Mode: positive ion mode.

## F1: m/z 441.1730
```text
93.070 -> 72 "C7H9+"
107.085 -> 58 "C8H11+"
135.117 -> 47 "C10H15+"
145.103 -> 34
163.111 -> 46 "C11H15O+"
175.110 -> 40
187.055 -> 24
193.122 -> 48 "C12H17O2+"
227.050 -> 45
261.147 -> 25
271.041 -> 68 "C9H12NaO8+"
278.140 -> 23
337.167 -> 32
355.173 -> 258 "C16H28NaO7+ loss of C3H2O3"
357.172 -> 26
379.172 -> 56 "C18H28NaO7+ loss of CH2O3"
389.144 -> 27
397.184 -> 999 "C18H30NaO8+ loss of CO2"
398.189 -> 236
399.192 -> 52
439.230 -> 103
441.173 -> 902 "C19H30NaO10+ (precursor)"
```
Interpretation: Likely formula C19H30O10 ([M+Na]+, ion C19H30NaO10+). (p = 0.90). Eluted at 272 s.

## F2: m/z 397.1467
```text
115.962 -> 15
120.080 -> 13
167.071 -> 13
185.043 -> 58
189.049 -> 18
219.063 -> 86 "C10H12NaO4+"
234.085 -> 478 "C11H15NaO4+•"
235.093 -> 256 "C11H16NaO4+"
236.095 -> 26
252.101 -> 14
253.105 -> 21
366.128 -> 19
367.132 -> 27
397.146 -> 999 "C17H26NaO9+ (precursor)"
```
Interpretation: [M+Na]+ of C17H26O9; a weak lead is Dihydrosyringin, COc1cc(CCCO)cc(OC)c1OC1OC(CO)C(O)C(O)C1O or something close to it. (p = 0.54). Eluted at 200 s.
Chance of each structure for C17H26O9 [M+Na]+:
Dihydrosyringin, COc1cc(CCCO)cc(OC)c1OC1OC(CO)C(O)C(O)C1O: 0.54
something else: 0.46

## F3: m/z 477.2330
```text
85.029 -> 154 "C4H5O2+"
93.068 -> 83
95.087 -> 31
97.029 -> 159 "C5H5O2+"
99.044 -> 143 "C5H7O2+"
103.038 -> 464 "C4H7O3+"
107.086 -> 195 "C8H11+"
108.087 -> 37
109.029 -> 83 "C6H5O2+"
127.039 -> 999 "C6H7O3+"
128.043 -> 101
135.117 -> 337 "C10H15+"
136.120 -> 43
137.062 -> 26
145.049 -> 747 "C6H9O4+"
146.049 -> 52
147.115 -> 35
153.127 -> 103 "C10H17O+"
159.115 -> 42
163.059 -> 179 "C6H11O5+"
163.113 -> 41
165.131 -> 31
177.131 -> 42
187.060 -> 66 "C8H11O5+"
219.016 -> 29
243.140 -> 34
253.075 -> 32
261.149 -> 36
262.156 -> 36
271.083 -> 72
289.090 -> 59 "C12H17O8+"
349.120 -> 42
```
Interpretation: Likely formula C22H36O11 ([M+H]+, ion C22H37O11+). Likely class: Saccharolipids. (p = 0.84). Eluted at 277 s.

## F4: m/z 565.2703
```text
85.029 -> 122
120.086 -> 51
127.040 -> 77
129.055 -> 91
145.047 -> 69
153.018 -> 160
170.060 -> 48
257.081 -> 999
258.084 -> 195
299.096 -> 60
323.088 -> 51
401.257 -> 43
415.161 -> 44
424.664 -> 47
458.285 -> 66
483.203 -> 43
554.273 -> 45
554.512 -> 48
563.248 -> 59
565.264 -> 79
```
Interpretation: Small ions: 129.055 C6H9O3+, 85.029 C4H5O2+. No formula scored well. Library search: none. Eluted at 279 s.

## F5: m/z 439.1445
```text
81.034 -> 45
85.029 -> 180 "C4H5O2+"
97.029 -> 89 "C5H5O2+"
99.044 -> 186 "C5H7O2+"
103.040 -> 120 "C4H7O3+"
109.028 -> 238 "C6H5O2+"
121.067 -> 33
127.039 -> 999 "C6H7O3+"
128.044 -> 89
129.020 -> 36
129.044 -> 42
145.049 -> 187 "C6H9O4+"
146.052 -> 34
161.061 -> 25
169.050 -> 32
187.060 -> 42 "C8H11O5+"
193.050 -> 45 "C10H9O4+"
195.024 -> 35
211.060 -> 29
213.038 -> 117 "C9H9O6+"
231.048 -> 139
235.058 -> 53
253.068 -> 30
271.080 -> 27
273.059 -> 54 "C11H13O8+"
291.071 -> 45 "C11H15O9+"
295.084 -> 27
321.053 -> 28
339.074 -> 23
357.085 -> 26
437.193 -> 31
```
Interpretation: Likely formula C17H26O13 ([M+H]+, ion C17H27O13+). Likely class: Saccharolipids. (p = 0.81). Eluted at 199 s.

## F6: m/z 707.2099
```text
350.072 -> 101
365.098 -> 999 "C19H18NaO6+"
366.104 -> 129
644.010 -> 138
702.071 -> 47
```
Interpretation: [2M+Na]+ of C19H18O6; a weak lead is 6-Demethoxytangeretin, COc1ccc(-c2cc(=O)c3c(OC)cc(OC)c(OC)c3o2)cc1 or something close to it. This ion alone may not settle the call. (p = 0.52). Eluted at 357 s.

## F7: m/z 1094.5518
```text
97.028 -> 57 "C5H5O2+"
115.039 -> 35
116.047 -> 51
127.039 -> 31
133.049 -> 98 "C5H9O4+"
134.059 -> 800 "C8H8NO+"
135.062 -> 86
145.049 -> 103 "C6H9O4+"
152.070 -> 999 "C8H10NO2+"
153.070 -> 57 "C12H9+"
163.061 -> 26
223.057 -> 34
223.171 -> 27
241.072 -> 62
259.080 -> 53 "C11H15O7+"
278.102 -> 35
296.110 -> 83
425.122 -> 30
428.153 -> 73 "C19H26NO10+"
429.308 -> 46
433.309 -> 46 "C30H41O2+"
451.323 -> 48
469.330 -> 171 "C30H45O4+"
470.336 -> 56
487.343 -> 268
488.349 -> 36
590.212 -> 89
591.215 -> 28
620.391 -> 78
621.406 -> 42
638.406 -> 277 "C38H56NO7+"
639.412 -> 93
640.416 -> 44
770.446 -> 29
933.512 -> 55
1094.554 -> 411 "C55H84NO21+ (precursor)"
```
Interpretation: [M+H]+ of C55H83NO21; a weak lead is avenacin A-1, CNc1ccccc1C(=O)OC1CC2(C)C(O)CC3(C)C4(C)CCC5C(C)(CO)C(OC6OCC(OC7OC(CO)C(O)C(O)C7O)C(O)C6OC6OC(CO)C(O)C(O)C6O)CCC5(C)C4CC4OC43C2CC1(C)C=O or something close to it. Likely class: Prenol lipids. (p = 0.56). Eluted at 351 s.
Chance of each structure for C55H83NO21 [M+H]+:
avenacin A-1, CNc1ccccc1C(=O)OC1CC2(C)C(O)CC3(C)C4(C)CCC5C(C)(CO)C(OC6OCC(OC7OC(CO)C(O)C(O)C7O)C(O)C6OC6OC(CO)C(O)C(O)C6O)CCC5(C)C4CC4OC43C2CC1(C)C=O: 0.56
CNc1ccccc1C(=O)OC1CC2(C)CCC3(C)C4(C)CCC5C(C)(CO)C(OC6OCC(OC7OC(CO)C(O)C(O)C7O)C(O)C6OC6OC(CO)C(O)C(O)C6O)CCC5(C)C4CC4OC43C2(O)CC1(C)C=O: 0.11
CNc1ccc(C(=O)OC2CC3(C)CCC4(C)C5(C)CCC6C(C)(CO)C(OC7OCC(OC8OC(CO)C(O)C(O)C8O)C(O)C7OC7OC(CO)C(O)C(O)C7O)CCC6(C)C5CC5OC54C3(O)CC2(C)C=O)cc1: 0.10
something else: 0.23

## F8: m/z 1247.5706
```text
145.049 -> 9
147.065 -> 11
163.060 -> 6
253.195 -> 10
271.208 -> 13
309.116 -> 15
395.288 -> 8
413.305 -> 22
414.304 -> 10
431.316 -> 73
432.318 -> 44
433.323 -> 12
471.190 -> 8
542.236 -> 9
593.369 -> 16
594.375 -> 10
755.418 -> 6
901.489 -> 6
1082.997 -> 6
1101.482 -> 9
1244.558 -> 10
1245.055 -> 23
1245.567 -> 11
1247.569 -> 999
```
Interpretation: Likely CC1OC(OC2C(CO)OC(OC3CCC4(C)C(=CCC5C4CCC4(C)C5CC5OC6(CCC(C)(COC7OC(CO)C(O)C(O)C7O)O6)C(C)C54)C3)C(OC3OC(CO)C(O)C(OC4OC(CO)C(O)C(O)C4O)C3O)C2O)C(O)C(O)C1O or a close isomer (C57H92O28, [M+Na]+). Eluted at 300 s.

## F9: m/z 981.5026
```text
177.052 -> 26 "C8H10NaO3+"
391.102 -> 45 "C19H19O9+"
507.127 -> 57
508.134 -> 46
981.504 -> 999 "C48H78NaO19+ (precursor)"
```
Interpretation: [M+Na]+ of C48H78O19; a weak lead is CC1OC(OC2C(OC3C(OC4CCC5(C)C(CCC6(C)C5CC=C5C7CC(C)(CO)CC(O)C7(C)CCC56C)C4(C)CO)OC(C(=O)O)C(O)C3O)OC(CO)C(O)C2O)C(O)C(O)C1O or something close to it. (p = 0.51). Eluted at 306 s.
Chance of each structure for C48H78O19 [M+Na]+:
CC1OC(OC2C(OC3C(OC4CCC5(C)C(CCC6(C)C5CC=C5C7CC(C)(CO)CC(O)C7(C)CCC56C)C4(C)CO)OC(C(=O)O)C(O)C3O)OC(CO)C(O)C2O)C(O)C(O)C1O: 0.36
soyasaponin A3, CC1OC(OC2C(OC3C(OC4CCC5(C)C(CCC6(C)C5CC=C5C7CC(C)(C)C(O)C(O)C7(C)CCC56C)C4(C)CO)OC(C(=O)O)C(O)C3O)OC(CO)C(O)C2O)C(O)C(O)C1O: 0.27
something else: 0.37

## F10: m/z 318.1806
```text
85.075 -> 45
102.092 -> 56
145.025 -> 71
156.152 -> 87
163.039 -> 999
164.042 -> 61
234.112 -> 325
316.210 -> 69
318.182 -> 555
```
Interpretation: Ranked ion formulas (unconfirmed): C17H24N3O3+ (51% of fragment height). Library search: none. Eluted at 196 s.

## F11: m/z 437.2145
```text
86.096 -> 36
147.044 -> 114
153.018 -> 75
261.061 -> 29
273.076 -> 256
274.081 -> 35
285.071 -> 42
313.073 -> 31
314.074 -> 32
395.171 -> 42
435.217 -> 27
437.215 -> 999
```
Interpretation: Small ions: 86.096 C5H12N+. No formula scored well. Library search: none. Eluted at 235 s.

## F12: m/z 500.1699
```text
76.021 -> 25
103.038 -> 13
105.070 -> 92 "C8H9+"
115.053 -> 40 "C9H7+"
127.039 -> 15
133.064 -> 237 "C9H9O+"
134.067 -> 30
143.058 -> 27
145.049 -> 17
159.002 -> 12
161.059 -> 999 "C10H9O2+"
162.022 -> 122 "C5H8NO3S+"
162.063 -> 84
163.067 -> 20
177.054 -> 17
179.048 -> 193 "C5H11N2O3S+"
187.052 -> 18
193.086 -> 274 "C11H13O3+"
194.088 -> 35
215.065 -> 39
233.057 -> 69
245.057 -> 19
281.008 -> 14
291.061 -> 33
308.089 -> 68 "C10H18N3O6S+"
497.245 -> 14
498.270 -> 21
```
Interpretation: [M+H]+ of C21H29N3O9S; a weak lead is S-sinapylglutathione, COc1cc(C=CCSCC(NC(=O)CCC(N)C(=O)O)C(=O)NCC(=O)O)cc(OC)c1O or something close to it. (p = 0.50). Eluted at 227 s.
Chance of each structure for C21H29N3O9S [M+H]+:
S-sinapylglutathione, COc1cc(C=CCSCC(NC(=O)CCC(N)C(=O)O)C(=O)NCC(=O)O)cc(OC)c1O: 0.43
sinapyl-glutathione, COc1cc(C=CCNC(CCC(=O)NC(CS)C(=O)NCC(=O)O)C(=O)O)cc(OC)c1O: 0.06
something else: 0.51

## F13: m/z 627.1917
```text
85.029 -> 169 "C4H5O2+"
129.054 -> 118 "C6H9O3+"
137.059 -> 82 "C8H9O2+"
149.022 -> 76 "C8H5O3+"
153.018 -> 526 "C7H5O4+"
195.028 -> 262 "C9H7O5+"
241.049 -> 72 "C14H9O4+"
245.080 -> 131 "C14H13O4+"
263.053 -> 73
273.075 -> 684 "C15H13O5+"
274.079 -> 129
301.071 -> 437 "C16H13O6+"
302.074 -> 79
319.081 -> 999 "C16H15O7+"
320.086 -> 168
325.071 -> 110 "C18H13O6+"
343.082 -> 84 "C18H15O7+"
355.081 -> 242 "C19H15O7+"
367.081 -> 223
379.081 -> 125
385.090 -> 142 "C20H17O8+"
409.094 -> 246
410.091 -> 70
421.088 -> 77
433.093 -> 112
439.101 -> 146
451.104 -> 124
457.116 -> 126 "C16H25O15+"
469.112 -> 142
487.123 -> 246
511.120 -> 108 "C26H23O11+"
529.136 -> 70
553.135 -> 106
571.141 -> 111
589.157 -> 82
624.031 -> 461
```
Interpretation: Likely formula C28H34O16 ([M+H]+, ion C28H35O16+). (p = 0.97). Eluted at 218 s.
Chance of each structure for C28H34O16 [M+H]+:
COc1ccc(C2Oc3cc(OC4OC(CO)C(O)C(O)C4OC4OC(C)C(O)C(O)C4O)cc(O)c3C(=O)C2O)cc1O: 0.08
COc1cc(C2Oc3cc(O)cc(O)c3C(=O)C2OC2OC(COC3OC(C)C(O)C(O)C3O)C(O)C(O)C2O)ccc1O: 0.03
something else: 0.89

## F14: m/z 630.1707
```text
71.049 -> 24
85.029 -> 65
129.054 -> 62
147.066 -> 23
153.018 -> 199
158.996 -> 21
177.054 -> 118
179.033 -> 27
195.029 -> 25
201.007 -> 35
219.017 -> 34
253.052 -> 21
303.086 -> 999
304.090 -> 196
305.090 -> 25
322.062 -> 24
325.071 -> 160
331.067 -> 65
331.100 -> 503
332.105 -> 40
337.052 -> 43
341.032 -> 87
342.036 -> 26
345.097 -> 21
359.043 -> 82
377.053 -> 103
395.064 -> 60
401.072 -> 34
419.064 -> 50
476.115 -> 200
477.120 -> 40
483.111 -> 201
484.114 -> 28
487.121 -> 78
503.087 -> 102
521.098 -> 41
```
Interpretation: Small ions: 129.054 C6H9O3+, 85.029 C4H5O2+. No formula scored well. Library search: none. Eluted at 255 s.

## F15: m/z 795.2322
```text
85.029 -> 8 "C4H5O2+"
147.068 -> 6
177.055 -> 9
185.044 -> 10 "C8H9O5+"
303.089 -> 33
304.090 -> 23 "C14H17NaO6+•"
305.094 -> 8
331.101 -> 37
337.059 -> 8
338.176 -> 6
347.073 -> 29 "C15H16NaO8+"
483.120 -> 8 "C14H27O18+"
484.109 -> 6
485.103 -> 10 "C22H22NaO11+"
487.122 -> 108
488.125 -> 32
633.176 -> 76 "C28H34NaO15+"
634.190 -> 25
635.195 -> 6
649.168 -> 10
793.215 -> 10
795.231 -> 999 "C34H44NaO20+ (precursor)"
```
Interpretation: [M+Na]+ of C34H44O20; a weak lead is COc1cc(C2CC(=O)c3c(O)cc(OC4OC(CO)C(O)C(O)C4O)cc3O2)ccc1OC1OC(COC2OC(C)C(O)C(O)C2O)C(O)C(O)C1O or something close to it. (p = 0.52). Eluted at 230 s.
Chance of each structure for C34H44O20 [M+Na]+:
COc1cc(C2CC(=O)c3c(O)cc(OC4OC(CO)C(O)C(O)C4O)cc3O2)ccc1OC1OC(COC2OC(C)C(O)C(O)C2O)C(O)C(O)C1O: 0.41
COc1cc(C2Oc3cc(O)cc(OC4OC(CO)C(O)C(O)C4O)c3C=C2OC2OC(COC3OC(C)C(O)C(O)C3O)C(O)C(O)C2O)ccc1O: 0.07
something else: 0.52

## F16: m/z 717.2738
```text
161.060 -> 156 "C10H9O2+"
162.062 -> 50
175.077 -> 68
203.052 -> 836 "C6H12NaO6+"
204.055 -> 60
219.062 -> 65 "C10H12NaO4+"
227.147 -> 70
305.153 -> 62 "C21H21O2+"
342.215 -> 54
352.198 -> 55
366.211 -> 63
369.203 -> 81 "C21H30NaO4+"
370.215 -> 75
385.199 -> 54
391.112 -> 68
409.207 -> 57 "C18H33O10+"
410.206 -> 72
412.217 -> 72
414.200 -> 54
428.210 -> 69
433.204 -> 141 "C18H34NaO10+"
441.186 -> 105 "C23H30NaO7+"
455.210 -> 61
459.188 -> 74
466.235 -> 51
493.218 -> 307 "C27H34NaO7+"
494.227 -> 112
495.220 -> 88
537.213 -> 634 "C21H38NaO14+"
538.216 -> 247
539.221 -> 62
555.221 -> 200
595.266 -> 54
673.284 -> 176 "C33H46NaO13+ loss of CO2"
674.295 -> 54
717.273 -> 999 "C34H46NaO15+ (precursor)"
```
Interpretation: Likely formula C34H46O15 ([M+Na]+, ion C34H46NaO15+). (p = 0.86). Eluted at 266 s.
Chance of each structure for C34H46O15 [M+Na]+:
Nomilin glucoside, CC(=O)OC1CC(=O)OC(C)(C)C2CC(=O)C3(C)C(CCC(C)(C(OC4OC(CO)C(O)C(O)C4O)c4ccoc4)C34OC4C(=O)O)C12C: 0.27
something else: 0.73

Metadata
Source given for the study: food metagenome
Mass spectrometer: maXis
Material: food and beverage
Method: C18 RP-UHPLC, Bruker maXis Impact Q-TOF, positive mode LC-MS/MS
Extract: ethanol
Project: Global Foodomics dataset 3500
MassIVE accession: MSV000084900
